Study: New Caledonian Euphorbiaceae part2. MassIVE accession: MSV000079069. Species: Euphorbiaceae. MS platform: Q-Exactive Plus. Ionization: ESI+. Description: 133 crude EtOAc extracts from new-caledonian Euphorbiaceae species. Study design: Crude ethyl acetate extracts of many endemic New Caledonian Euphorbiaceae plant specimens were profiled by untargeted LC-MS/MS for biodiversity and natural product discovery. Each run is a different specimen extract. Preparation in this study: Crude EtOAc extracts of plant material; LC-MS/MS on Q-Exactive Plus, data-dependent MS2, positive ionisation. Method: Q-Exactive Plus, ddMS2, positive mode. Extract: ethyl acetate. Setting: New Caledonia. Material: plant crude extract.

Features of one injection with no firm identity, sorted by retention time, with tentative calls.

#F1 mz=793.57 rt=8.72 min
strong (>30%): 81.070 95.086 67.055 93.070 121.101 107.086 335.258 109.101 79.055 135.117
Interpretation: Small ions: 135.117 C10H15+, 121.101 C9H13+, 109.101 C8H13+, 107.086 C8H11+, 95.086 C7H11+, 93.070 C7H9+, 81.070 C6H9+, 79.055 C6H7+, 67.055 C5H7+. Formula: undetermined. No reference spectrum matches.

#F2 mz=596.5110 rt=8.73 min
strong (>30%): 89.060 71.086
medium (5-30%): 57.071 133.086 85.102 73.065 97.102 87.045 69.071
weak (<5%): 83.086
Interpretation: Small ions: 133.086 C6H13O3+, 97.102 C7H13+, 89.060 C4H9O2+, 87.045 C4H7O2+, 85.102 C6H13+, 73.065 C4H9O+, 71.086 C5H11+, 69.071 C5H9+. Commonly read as 133.086 (polyethylene glycol unit), 89.060 (polyethylene glycol unit), though other structures fit. Formula: undetermined. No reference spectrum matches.

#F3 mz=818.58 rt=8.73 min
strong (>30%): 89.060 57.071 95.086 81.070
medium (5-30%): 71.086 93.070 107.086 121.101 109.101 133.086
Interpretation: Small ions: 133.086 C6H13O3+, 121.101 C9H13+, 109.101 C8H13+, 107.086 C8H11+, 95.086 C7H11+, 93.070 C7H9+, 89.060 C4H9O2+, 81.070 C6H9+. Commonly read as 133.086 (polyethylene glycol unit), 89.060 (polyethylene glycol unit), though other structures fit. Formula: undetermined. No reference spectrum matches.

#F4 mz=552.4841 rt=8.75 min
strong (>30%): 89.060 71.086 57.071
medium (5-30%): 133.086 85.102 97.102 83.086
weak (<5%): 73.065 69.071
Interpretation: Small ions: 133.086 C6H13O3+, 97.102 C7H13+, 89.060 C4H9O2+, 85.102 C6H13+, 83.086 C6H11+, 71.086 C5H11+. Commonly read as 133.086 (polyethylene glycol unit), 89.060 (polyethylene glycol unit), though other structures fit. Formula: undetermined. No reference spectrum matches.

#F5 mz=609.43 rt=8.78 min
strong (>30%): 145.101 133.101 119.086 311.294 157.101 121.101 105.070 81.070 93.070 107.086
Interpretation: Small ions: 145.101 C11H13+, 133.101 C10H13+, 121.101 C9H13+, 119.086 C9H11+, 107.086 C8H11+, 105.070 C8H9+, 93.070 C7H9+, 81.070 C6H9+. Formula: undetermined. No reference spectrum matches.

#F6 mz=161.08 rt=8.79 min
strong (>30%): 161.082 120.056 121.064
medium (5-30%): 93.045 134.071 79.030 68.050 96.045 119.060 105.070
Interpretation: Small ions: 96.045 C5H6NO+, 93.045 C5H5N2+, 79.030 C4H3N2+, 68.050 C4H6N+. Formula: undetermined. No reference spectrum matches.

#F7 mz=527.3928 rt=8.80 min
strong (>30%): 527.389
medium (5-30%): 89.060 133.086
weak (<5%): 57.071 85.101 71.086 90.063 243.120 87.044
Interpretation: Small ions: 89.060 C4H9O2+, 85.101 C6H13+, 71.086 C5H11+. Commonly read as 89.060 (polyethylene glycol unit), though other structures fit. Formula: undetermined. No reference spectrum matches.

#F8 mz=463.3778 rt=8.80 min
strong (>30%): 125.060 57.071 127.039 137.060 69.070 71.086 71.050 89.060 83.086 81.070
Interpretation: Small ions: 127.039 C6H7O3+, 125.060 C7H9O2+, 89.060 C4H9O2+, 83.086 C6H11+, 81.070 C6H9+, 71.086 C5H11+, 71.050 C4H7O+, 69.070 C5H9+. Commonly read as 89.060 (polyethylene glycol unit), though other structures fit. Formula: undetermined. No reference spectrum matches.

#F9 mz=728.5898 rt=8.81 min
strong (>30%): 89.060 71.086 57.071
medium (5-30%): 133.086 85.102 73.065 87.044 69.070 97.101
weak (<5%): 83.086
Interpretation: Small ions: 133.086 C6H13O3+, 97.101 C7H13+, 89.060 C4H9O2+, 87.044 C4H7O2+, 85.102 C6H13+, 73.065 C4H9O+, 71.086 C5H11+, 69.070 C5H9+. Commonly read as 133.086 (polyethylene glycol unit), 89.060 (polyethylene glycol unit), though other structures fit. Formula: undetermined. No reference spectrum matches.

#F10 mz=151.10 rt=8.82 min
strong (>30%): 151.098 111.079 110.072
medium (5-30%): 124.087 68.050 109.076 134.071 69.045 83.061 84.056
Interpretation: Small ions: 110.072 C5H8N3+, 109.076 C6H9N2+, 84.056 C3H6N3+, 83.061 C4H7N2+, 69.045 C3H5N2+, 68.050 C4H6N+. Commonly read as 110.072 (histidine immonium), though other structures fit. Formula: undetermined. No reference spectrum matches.

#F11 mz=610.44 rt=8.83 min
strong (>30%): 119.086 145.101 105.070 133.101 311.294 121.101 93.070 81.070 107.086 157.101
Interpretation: Small ions: 157.101 C12H13+, 145.101 C11H13+, 133.101 C10H13+, 121.101 C9H13+, 119.086 C9H11+, 107.086 C8H11+, 105.070 C8H9+, 93.070 C7H9+, 81.070 C6H9+. Formula: undetermined. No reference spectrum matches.

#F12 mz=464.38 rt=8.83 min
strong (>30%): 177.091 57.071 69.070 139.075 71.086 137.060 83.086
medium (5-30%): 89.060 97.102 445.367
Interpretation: Small ions: 97.102 C7H13+, 89.060 C4H9O2+, 83.086 C6H11+, 71.086 C5H11+, 69.070 C5H9+. Commonly read as 89.060 (polyethylene glycol unit), though other structures fit. Formula: undetermined. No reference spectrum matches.

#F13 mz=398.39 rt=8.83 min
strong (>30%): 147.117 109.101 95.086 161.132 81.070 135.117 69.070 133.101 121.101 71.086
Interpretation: Small ions: 161.132 C12H17+, 147.117 C11H15+, 135.117 C10H15+, 133.101 C10H13+, 121.101 C9H13+, 109.101 C8H13+, 95.086 C7H11+, 81.070 C6H9+, 71.086 C5H11+, 69.070 C5H9+. Formula: undetermined. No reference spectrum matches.

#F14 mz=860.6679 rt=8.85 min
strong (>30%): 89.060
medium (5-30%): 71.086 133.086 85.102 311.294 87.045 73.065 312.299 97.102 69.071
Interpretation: Small ions: 133.086 C6H13O3+, 97.102 C7H13+, 89.060 C4H9O2+, 87.045 C4H7O2+, 85.102 C6H13+, 73.065 C4H9O+, 71.086 C5H11+. Commonly read as 133.086 (polyethylene glycol unit), 89.060 (polyethylene glycol unit), though other structures fit. Formula: undetermined. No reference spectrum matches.

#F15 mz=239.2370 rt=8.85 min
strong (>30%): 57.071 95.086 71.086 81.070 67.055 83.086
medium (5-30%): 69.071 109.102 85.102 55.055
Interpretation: Small ions: 109.102 C8H13+, 95.086 C7H11+, 85.102 C6H13+, 83.086 C6H11+, 81.070 C6H9+, 71.086 C5H11+, 67.055 C5H7+. Formula: undetermined. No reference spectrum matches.

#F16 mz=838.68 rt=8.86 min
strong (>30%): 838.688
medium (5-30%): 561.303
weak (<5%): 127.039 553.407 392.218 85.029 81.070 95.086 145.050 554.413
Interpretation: Small ions: 145.050 C6H9O4+, 127.039 C6H7O3+, 95.086 C7H11+, 85.029 C4H5O2+, 81.070 C6H9+. Formula: undetermined. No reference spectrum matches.

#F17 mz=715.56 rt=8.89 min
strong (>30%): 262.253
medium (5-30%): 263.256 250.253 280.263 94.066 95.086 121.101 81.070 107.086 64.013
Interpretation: Small ions: 121.101 C9H13+, 107.086 C8H11+, 95.086 C7H11+, 94.066 C6H8N+, 81.070 C6H9+. Formula: undetermined. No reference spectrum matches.

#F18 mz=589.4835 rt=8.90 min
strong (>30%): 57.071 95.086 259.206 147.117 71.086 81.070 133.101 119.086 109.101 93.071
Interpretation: Small ions: 147.117 C11H15+, 133.101 C10H13+, 119.086 C9H11+, 109.101 C8H13+, 95.086 C7H11+, 93.071 C7H9+, 81.070 C6H9+, 71.086 C5H11+. Formula: undetermined. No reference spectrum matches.

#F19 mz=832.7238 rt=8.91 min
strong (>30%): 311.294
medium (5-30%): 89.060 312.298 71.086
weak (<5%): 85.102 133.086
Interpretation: Small ions: 89.060 C4H9O2+, 71.086 C5H11+. Commonly read as 89.060 (polyethylene glycol unit), though other structures fit. Formula: undetermined. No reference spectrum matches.

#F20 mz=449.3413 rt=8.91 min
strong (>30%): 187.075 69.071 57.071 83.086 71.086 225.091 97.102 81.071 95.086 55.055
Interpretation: Small ions: 97.102 C7H13+, 95.086 C7H11+, 83.086 C6H11+, 81.071 C6H9+, 69.071 C5H9+. Formula: undetermined. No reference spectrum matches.

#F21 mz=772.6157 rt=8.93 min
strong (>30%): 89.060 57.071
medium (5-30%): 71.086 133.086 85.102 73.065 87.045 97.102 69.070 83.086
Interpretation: Small ions: 133.086 C6H13O3+, 89.060 C4H9O2+, 87.045 C4H7O2+, 85.102 C6H13+, 83.086 C6H11+, 73.065 C4H9O+, 71.086 C5H11+, 69.070 C5H9+. Commonly read as 133.086 (polyethylene glycol unit), 89.060 (polyethylene glycol unit), though other structures fit. Formula: undetermined. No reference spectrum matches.

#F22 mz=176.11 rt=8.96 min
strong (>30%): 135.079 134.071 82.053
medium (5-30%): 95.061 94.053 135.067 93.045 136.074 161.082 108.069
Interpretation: Formula: undetermined. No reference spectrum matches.

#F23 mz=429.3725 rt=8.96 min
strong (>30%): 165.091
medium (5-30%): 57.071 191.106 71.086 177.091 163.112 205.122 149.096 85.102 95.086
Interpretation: Small ions: 149.096 C10H13O+, 95.086 C7H11+, 85.102 C6H13+, 71.086 C5H11+. Formula: undetermined. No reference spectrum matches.

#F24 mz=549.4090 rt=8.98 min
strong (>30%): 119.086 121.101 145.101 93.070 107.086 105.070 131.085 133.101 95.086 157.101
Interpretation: Small ions: 145.101 C11H13+, 133.101 C10H13+, 131.085 C10H11+, 121.101 C9H13+, 119.086 C9H11+, 107.086 C8H11+, 105.070 C8H9+, 95.086 C7H11+, 93.070 C7H9+. Formula: undetermined. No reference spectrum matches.

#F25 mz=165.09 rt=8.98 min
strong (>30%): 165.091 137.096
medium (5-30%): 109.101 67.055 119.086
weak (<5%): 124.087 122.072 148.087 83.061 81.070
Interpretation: Small ions: 137.096 C9H13O+, 124.087 C6H10N3+, 119.086 C9H11+, 109.101 C8H13+, 81.070 C6H9+, 67.055 C5H7+. Formula: undetermined. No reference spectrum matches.

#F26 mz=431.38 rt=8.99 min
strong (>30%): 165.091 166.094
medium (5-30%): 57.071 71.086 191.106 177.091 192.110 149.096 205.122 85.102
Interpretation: Small ions: 149.096 C10H13O+, 85.102 C6H13+, 71.086 C5H11+. Formula: undetermined. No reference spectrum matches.

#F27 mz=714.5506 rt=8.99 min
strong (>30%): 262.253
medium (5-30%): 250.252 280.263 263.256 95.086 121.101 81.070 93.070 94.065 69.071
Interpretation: Small ions: 121.101 C9H13+, 95.086 C7H11+, 94.065 C6H8N+, 93.070 C7H9+, 81.070 C6H9+, 69.071 C5H9+. Formula: undetermined. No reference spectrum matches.

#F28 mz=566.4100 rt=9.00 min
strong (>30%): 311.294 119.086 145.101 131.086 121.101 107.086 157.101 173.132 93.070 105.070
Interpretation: Small ions: 173.132 C13H17+, 157.101 C12H13+, 145.101 C11H13+, 131.086 C10H11+, 121.101 C9H13+, 119.086 C9H11+, 107.086 C8H11+, 105.070 C8H9+, 93.070 C7H9+. Formula: undetermined. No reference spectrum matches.

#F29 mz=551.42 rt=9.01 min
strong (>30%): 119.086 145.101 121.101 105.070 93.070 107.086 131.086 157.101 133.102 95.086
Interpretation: Small ions: 157.101 C12H13+, 145.101 C11H13+, 133.102 C10H13+, 131.086 C10H11+, 121.101 C9H13+, 119.086 C9H11+, 107.086 C8H11+, 105.070 C8H9+, 95.086 C7H11+, 93.070 C7H9+. Formula: undetermined. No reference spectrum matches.

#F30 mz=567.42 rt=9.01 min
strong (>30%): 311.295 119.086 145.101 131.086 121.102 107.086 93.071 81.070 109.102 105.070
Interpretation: Small ions: 145.101 C11H13+, 131.086 C10H11+, 121.102 C9H13+, 119.086 C9H11+, 109.102 C8H13+, 107.086 C8H11+, 105.070 C8H9+, 93.071 C7H9+, 81.070 C6H9+. Formula: undetermined. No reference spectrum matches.

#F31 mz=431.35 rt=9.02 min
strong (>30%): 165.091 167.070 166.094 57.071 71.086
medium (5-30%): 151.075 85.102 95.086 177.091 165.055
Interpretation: Small ions: 95.086 C7H11+, 85.102 C6H13+, 71.086 C5H11+. Formula: undetermined. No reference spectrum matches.

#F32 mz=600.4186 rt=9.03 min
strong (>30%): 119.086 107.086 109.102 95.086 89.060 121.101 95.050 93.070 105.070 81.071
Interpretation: Small ions: 121.101 C9H13+, 119.086 C9H11+, 109.102 C8H13+, 107.086 C8H11+, 105.070 C8H9+, 95.086 C7H11+, 95.050 C6H7O+, 93.070 C7H9+, 89.060 C4H9O2+, 81.071 C6H9+. Commonly read as 89.060 (polyethylene glycol unit), though other structures fit. Formula: undetermined. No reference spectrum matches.

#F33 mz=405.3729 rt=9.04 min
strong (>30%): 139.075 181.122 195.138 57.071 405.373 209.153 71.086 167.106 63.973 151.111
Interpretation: Small ions: 71.086 C5H11+, 57.071 C4H9+. Formula: undetermined. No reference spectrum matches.

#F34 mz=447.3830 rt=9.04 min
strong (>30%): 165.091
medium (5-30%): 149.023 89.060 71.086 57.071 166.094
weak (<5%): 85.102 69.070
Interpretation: Small ions: 89.060 C4H9O2+, 71.086 C5H11+. Formula: undetermined. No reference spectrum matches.
